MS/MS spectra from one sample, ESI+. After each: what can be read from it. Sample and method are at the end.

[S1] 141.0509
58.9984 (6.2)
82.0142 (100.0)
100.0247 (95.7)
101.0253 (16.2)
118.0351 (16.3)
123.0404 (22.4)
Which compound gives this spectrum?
Likely magnesium adduct ion: MgC4H9N2O2+.

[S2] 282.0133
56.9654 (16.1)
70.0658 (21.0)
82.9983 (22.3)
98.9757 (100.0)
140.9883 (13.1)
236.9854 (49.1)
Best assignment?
Likely inorganic or metal-containing ion.

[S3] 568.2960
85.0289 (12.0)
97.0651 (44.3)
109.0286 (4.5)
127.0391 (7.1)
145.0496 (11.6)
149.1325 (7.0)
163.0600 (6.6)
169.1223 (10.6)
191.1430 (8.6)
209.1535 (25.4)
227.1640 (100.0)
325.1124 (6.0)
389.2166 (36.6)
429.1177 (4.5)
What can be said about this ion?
Ion formula probably C25H46NO13+.
Annotated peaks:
85.0289 C4H5O2+
97.0651 C6H9O+
109.0286 C6H5O2+
127.0391 C6H7O3+
145.0496 C6H9O4+
149.1325 C11H17+
163.0600 C6H11O5+
169.1223 C10H17O2+
191.1430 C13H19O+
209.1535 C13H21O2+
227.1640 C13H23O3+
325.1124 C12H21O10+
389.2166 C19H33O8+
